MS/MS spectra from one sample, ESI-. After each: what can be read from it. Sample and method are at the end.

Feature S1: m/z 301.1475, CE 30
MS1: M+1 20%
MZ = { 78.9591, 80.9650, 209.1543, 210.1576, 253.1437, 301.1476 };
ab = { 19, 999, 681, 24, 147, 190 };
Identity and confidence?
Precursor loses CH4S to 253.1437. Formula candidates: C15H25O4S-, score 0.80. If right, neutral C15H26O4S, [M-H]-. Under C15H25O4S-: peaks explained: 253.1437 C14H21O4-, 209.1543 C13H21O2-, 80.9650 HO3S-. Elutes at 295 s.

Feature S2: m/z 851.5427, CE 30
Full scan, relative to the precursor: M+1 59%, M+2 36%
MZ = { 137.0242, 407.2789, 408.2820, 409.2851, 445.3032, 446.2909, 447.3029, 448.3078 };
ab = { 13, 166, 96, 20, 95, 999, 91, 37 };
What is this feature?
Composition C48H80ClO10-; not identified further. Another ion of the same compound would help confirm this. Elutes at 297 s.

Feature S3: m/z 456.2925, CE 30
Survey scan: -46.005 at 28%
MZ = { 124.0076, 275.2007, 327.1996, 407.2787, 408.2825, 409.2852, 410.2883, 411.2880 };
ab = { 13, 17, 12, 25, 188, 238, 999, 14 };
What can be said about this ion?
Precursor loses CH2O2 to 410.2883. Formula candidates: C28H42NO2S-, score 0.40. Elutes at 295 s.

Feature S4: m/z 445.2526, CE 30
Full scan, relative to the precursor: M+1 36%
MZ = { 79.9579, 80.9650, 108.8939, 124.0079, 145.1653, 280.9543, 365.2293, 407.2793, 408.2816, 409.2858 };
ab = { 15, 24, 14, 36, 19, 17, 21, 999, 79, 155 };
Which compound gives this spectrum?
Tentatively cholic acid, CC(CCC(=O)O)C1CCC2C3C(O)CC4CC(O)CCC4(C)C3CC(O)C12C or a related isomer (C24H40O5, [M+Cl]-). The selected precursor is its M+2 isotope peak. Elutes at 294 s.

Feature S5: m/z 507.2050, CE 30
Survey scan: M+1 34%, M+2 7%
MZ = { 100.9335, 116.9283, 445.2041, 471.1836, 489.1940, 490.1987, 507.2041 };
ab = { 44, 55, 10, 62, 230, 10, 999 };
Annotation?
Precursor loses H2O to 489.1940, 2 H2O to 471.1836. Formula candidates: C26H35O8S-, score 0.81. If right, neutral C26H36O8S, [M-H]-. Under C26H35O8S-: peaks explained: 489.1940 C26H33O7S-, 471.1836 C26H31O6S-, 445.2041 C25H33O5S-. Elutes at 294 s.

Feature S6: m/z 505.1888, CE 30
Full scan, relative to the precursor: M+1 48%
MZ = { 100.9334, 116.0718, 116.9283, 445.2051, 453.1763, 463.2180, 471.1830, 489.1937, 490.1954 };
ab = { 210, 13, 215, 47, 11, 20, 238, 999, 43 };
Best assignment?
Formula candidates: C29H30ClN2O4-, score 0.15. Elutes at 294 s.

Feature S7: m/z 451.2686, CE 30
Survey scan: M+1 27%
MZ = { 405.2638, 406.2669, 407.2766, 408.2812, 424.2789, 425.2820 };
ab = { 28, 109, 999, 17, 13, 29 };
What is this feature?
Tentative composition C25H39O7-. Another ion of the same compound would help confirm this. Elutes at 293 s.

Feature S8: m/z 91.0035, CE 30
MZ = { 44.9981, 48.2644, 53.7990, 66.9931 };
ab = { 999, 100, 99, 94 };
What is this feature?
Composition C2H3O4-; not identified further. The spectrum may be mixed. Elutes at 296 s.
Peaks: 44.9981: CHO2-

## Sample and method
Species: Mus musculus
Mass spectrometer: Thermo Orbitrap Exploris 120
Study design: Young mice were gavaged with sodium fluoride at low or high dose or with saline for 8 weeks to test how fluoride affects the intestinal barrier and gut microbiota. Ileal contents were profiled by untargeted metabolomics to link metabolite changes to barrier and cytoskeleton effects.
Time: 8 weeks
Extract: 80% methanol-water
Treatment: saline control (gavage)
Strain: C57BL/6J
Material: ileal contents
Dose: 0 mg/kg
Title: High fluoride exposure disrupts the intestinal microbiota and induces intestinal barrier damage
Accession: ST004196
